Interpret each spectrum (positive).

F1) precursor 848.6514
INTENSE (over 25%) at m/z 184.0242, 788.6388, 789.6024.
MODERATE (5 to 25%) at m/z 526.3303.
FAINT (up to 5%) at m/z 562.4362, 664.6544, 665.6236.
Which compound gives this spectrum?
Best ion formula, uncertain: C50H91NO7P+. A better scan would help confirm this. Retention time: 1355 s.

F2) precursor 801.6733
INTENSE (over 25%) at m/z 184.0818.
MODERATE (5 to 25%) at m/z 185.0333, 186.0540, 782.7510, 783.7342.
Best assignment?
Best ion formula, uncertain: C46H92N2O6P+. The selected precursor is its M+2 isotope peak. Retention time: 1359 s.

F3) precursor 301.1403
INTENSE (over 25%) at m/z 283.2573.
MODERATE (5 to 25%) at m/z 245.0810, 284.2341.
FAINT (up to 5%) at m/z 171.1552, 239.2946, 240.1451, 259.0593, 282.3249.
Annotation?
Best ion formula, uncertain: C16H22NaO4+. A better scan would help confirm this. Retention time: 1363 s.

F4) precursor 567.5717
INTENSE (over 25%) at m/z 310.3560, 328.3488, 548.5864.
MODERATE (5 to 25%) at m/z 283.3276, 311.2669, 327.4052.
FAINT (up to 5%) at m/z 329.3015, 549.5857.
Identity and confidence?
Composition C36H73N2O2+; not identified further. The selected precursor is its M+2 isotope peak. Retention time: 1364 s.

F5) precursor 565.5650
INTENSE (over 25%) at m/z 281.2953 [C18H37N2+], 282.2792 [C18H36NO+], 299.3058 [C18H39N2O+], 309.3265 [C20H41N2+], 310.3103 [C20H40NO+], 327.3369 [C20H43N2O+].
FAINT (up to 5%) at m/z 565.5672 [precursor].
Which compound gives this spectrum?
[M+H]+ of C36H72N2O2; probably N-[2-(hexadecanoylamino)ethyl]octadecanamide, CCCCCCCCCCCCCCCCCC(=O)NCCNC(=O)CCCCCCCCCCCCCCC or a near isomer. Likely class: Fatty Acyls. Confidence 0.73. Retention time: 1365 s.
Possible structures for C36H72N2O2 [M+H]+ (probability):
  N-[2-(hexadecanoylamino)ethyl]octadecanamide, CCCCCCCCCCCCCCCCCC(=O)NCCNC(=O)CCCCCCCCCCCCCCC (0.73)
  something else (0.27)

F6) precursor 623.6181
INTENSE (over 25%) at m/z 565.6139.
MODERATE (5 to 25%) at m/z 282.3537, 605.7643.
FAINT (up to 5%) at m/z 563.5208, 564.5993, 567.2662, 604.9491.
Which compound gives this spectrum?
Reads as inorganic or metal-containing ion. Confidence 0.65. Retention time: 1366 s.

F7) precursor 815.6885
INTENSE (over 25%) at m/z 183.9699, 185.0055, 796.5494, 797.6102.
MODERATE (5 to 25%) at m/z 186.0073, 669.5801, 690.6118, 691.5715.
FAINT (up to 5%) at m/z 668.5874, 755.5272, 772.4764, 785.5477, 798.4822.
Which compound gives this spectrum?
Best ion formula, uncertain: C47H94N2O6P+. The selected precursor is its M+2 isotope peak. Retention time: 1370 s.

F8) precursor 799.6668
INTENSE (over 25%) at m/z 184.0163 [C7H7NO3P+].
MODERATE (5 to 25%) at m/z 739.5912, 781.6840.
FAINT (up to 5%) at m/z 740.5839.
What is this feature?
Likely formula C46H91N2O6P ([M+H]+, ion C46H92N2O6P+). A better scan would help confirm this. Confidence 0.78. Retention time: 1372 s.

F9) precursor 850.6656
INTENSE (over 25%) at m/z 184.0510 [C12H8O2+•], 790.5986.
MODERATE (5 to 25%) at m/z 791.6196 [C47H86NO6P+•].
FAINT (up to 5%) at m/z 564.3748, 666.5875, 667.6495, 789.5845.
Which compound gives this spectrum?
Probably PC O-42:5, C50H92NO7P, as [M+H]+. A better scan would help confirm this. Confidence 0.75. Retention time: 1373 s.

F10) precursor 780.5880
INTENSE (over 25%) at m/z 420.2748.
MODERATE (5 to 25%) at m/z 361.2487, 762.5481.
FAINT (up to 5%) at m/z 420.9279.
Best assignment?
Best ion formula, uncertain: C45H83NO7P+. Retention time: 1375 s.

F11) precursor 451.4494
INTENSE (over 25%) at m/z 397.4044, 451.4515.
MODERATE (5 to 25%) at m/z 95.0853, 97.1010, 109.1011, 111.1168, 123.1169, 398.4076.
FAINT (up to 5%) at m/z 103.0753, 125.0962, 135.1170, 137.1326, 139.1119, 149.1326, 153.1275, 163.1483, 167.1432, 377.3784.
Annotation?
Candidate ion formulas, none certain: C30H59O2+, score 0.84. Under C30H59O2+: fragment formulas: 397.4044 C26H53O2+, 377.3784 C26H49O+, 167.1432 C11H19O+, 163.1483 C12H19+, 153.1275 C10H17O+, 149.1326 C11H17+, 139.1119 C9H15O+, 137.1326 C10H17+, 135.1170 C10H15+, 125.0962 C8H13O+, 123.1169 C9H15+, 111.1168 C8H15+, 109.1011 C8H13+, 103.0753 C5H11O2+, 97.1010 C7H13+, 95.0853 C7H11+. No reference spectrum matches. Retention time: 1375 s.

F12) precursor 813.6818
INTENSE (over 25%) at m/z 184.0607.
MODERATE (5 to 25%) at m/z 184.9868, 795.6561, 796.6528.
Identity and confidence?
Best ion formula, uncertain: C47H94N2O6P+. A better scan would help confirm this. Retention time: 1377 s.

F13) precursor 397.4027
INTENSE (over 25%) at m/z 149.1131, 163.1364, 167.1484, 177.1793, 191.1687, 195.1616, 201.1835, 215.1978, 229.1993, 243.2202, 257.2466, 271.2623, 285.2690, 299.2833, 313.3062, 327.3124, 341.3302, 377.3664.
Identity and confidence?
Best ion formula, uncertain: C26H53O2+. Some main peaks are unassigned, so the spectrum may be mixed. Retention time: 1377 s.

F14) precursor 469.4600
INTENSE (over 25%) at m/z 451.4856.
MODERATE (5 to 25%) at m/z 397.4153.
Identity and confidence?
Composition C30H61O3+; not identified further. A better scan would help confirm this. Some main peaks are unassigned, so the spectrum may be mixed. Retention time: 1378 s.

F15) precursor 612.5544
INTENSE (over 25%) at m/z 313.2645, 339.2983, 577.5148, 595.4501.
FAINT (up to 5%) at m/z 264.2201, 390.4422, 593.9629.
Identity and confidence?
Best ion formula, uncertain: C37H74NO5+. Retention time: 1387 s.

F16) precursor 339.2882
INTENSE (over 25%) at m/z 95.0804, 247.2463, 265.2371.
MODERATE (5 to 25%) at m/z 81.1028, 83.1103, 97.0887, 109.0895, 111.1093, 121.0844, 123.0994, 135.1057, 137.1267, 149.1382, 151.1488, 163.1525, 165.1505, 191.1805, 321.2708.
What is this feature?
Best ion formula, uncertain: C21H39O3+. A better scan would help confirm this. Some main peaks are unassigned, so the spectrum may be mixed. Retention time: 1389 s.

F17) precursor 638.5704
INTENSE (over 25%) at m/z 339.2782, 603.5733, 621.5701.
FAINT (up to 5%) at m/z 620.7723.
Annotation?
Composition C39H76NO5+; not identified further. Likely class: Glycerolipids. A better scan would help confirm this. Confidence 0.98. Retention time: 1389 s.

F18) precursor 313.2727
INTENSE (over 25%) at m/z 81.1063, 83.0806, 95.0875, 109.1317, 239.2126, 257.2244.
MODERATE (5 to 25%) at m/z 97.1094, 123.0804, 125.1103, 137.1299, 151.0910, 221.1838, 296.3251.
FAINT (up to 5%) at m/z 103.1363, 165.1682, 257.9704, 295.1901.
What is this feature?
Best ion formula, uncertain: C19H37O3+. A better scan would help confirm this. Some main peaks are unassigned, so the spectrum may be mixed. Retention time: 1390 s.

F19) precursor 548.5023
INTENSE (over 25%) at m/z 107.0489 [C7H7O+], 149.0597 [C9H9O2+].
MODERATE (5 to 25%) at m/z 163.1121 [C11H15O+], 167.0704 [C9H11O3+].
FAINT (up to 5%) at m/z 205.1224, 219.1739, 302.3694, 419.3556.
Annotation?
[M+NH4]+ of C35H62O3; probably Irganox 1076, CCCCCCCCCCCCCCCCCCOC(=O)CCc1cc(C(C)(C)C)c(O)c(C(C)(C)C)c1 or a near isomer. Likely class: Fatty Acyls. Confidence 0.81. Retention time: 1394 s.
Possible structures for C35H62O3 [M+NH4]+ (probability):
  Irganox 1076, CCCCCCCCCCCCCCCCCCOC(=O)CCc1cc(C(C)(C)C)c(O)c(C(C)(C)C)c1 (0.81)
  something else (0.19)

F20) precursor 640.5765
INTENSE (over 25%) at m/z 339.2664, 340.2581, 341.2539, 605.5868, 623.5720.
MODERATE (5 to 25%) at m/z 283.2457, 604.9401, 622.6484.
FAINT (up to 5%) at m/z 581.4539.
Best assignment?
Best ion formula, uncertain: C39H76NO5+. The selected precursor is its M+2 isotope peak. Retention time: 1395 s.

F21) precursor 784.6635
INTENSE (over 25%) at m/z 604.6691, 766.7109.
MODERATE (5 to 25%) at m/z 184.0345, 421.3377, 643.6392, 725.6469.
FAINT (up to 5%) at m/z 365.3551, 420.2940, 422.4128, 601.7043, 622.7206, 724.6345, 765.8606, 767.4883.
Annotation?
Composition C46H90NO8+; not identified further. A better scan would help confirm this. Some main peaks are unassigned, so the spectrum may be mixed. Retention time: 1403 s.

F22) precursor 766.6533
INTENSE (over 25%) at m/z 264.3050, 586.6047, 604.5801 [C43H74N+].
MODERATE (5 to 25%) at m/z 236.2957, 588.5432, 641.5852 [C43H77O3+].
FAINT (up to 5%) at m/z 340.3737, 574.5844, 642.5873.
Identity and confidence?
Likely formula C46H89NO8 ([M+H-H2O]+, ion C46H88NO7+). A better scan would help confirm this. Confidence 0.92. Retention time: 1403 s.

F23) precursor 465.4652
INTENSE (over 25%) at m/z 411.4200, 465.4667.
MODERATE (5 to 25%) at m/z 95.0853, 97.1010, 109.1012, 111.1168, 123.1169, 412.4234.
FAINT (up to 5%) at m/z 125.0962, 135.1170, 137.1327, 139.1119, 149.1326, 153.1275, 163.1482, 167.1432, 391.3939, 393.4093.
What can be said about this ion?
Candidate ion formulas, none certain: C31H61O2+, score 0.87. Under C31H61O2+: main product ions: 411.4200 C27H55O2+, 393.4093 C27H53O+, 391.3939 C27H51O+, 167.1432 C11H19O+, 163.1482 C12H19+, 153.1275 C10H17O+, 149.1326 C11H17+, 139.1119 C9H15O+, 137.1327 C10H17+, 135.1170 C10H15+, 125.0962 C8H13O+, 123.1169 C9H15+, 111.1168 C8H15+, 109.1012 C8H13+, 97.1010 C7H13+, 95.0853 C7H11+. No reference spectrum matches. Retention time: 1410 s.

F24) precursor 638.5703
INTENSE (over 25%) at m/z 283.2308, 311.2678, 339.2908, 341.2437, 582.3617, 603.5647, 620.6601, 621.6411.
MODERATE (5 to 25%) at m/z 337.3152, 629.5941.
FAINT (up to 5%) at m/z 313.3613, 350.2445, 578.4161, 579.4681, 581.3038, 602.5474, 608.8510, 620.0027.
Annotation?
Likely formula C39H72O5 ([M+NH4]+, ion C39H76NO5+). Some main peaks are unassigned, so the spectrum may be mixed. Retention time: 1413 s.

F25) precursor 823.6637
INTENSE (over 25%) at m/z 640.6008, 641.6041, 764.5935 [C43H84NNaO6P+ (C3H9N lost)].
MODERATE (5 to 25%) at m/z 146.9819 [C2H5NaO4P+], 765.5964.
FAINT (up to 5%) at m/z 600.6085, 618.6193, 823.6685 [precursor].
Best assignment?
Likely formula C46H93N2O6P ([M+Na]+, ion C46H93N2NaO6P+). Likely class: Sphingolipids. Confidence 0.89. Retention time: 1416 s.

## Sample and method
Organism or sample type: Homo sapiens
Preparation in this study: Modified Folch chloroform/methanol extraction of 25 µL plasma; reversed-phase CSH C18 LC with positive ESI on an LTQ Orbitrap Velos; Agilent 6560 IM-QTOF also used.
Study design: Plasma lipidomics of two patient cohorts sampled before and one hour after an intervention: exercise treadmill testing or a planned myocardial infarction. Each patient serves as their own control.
Extract: modified Folch chloroform/methanol
Material: plasma
Method: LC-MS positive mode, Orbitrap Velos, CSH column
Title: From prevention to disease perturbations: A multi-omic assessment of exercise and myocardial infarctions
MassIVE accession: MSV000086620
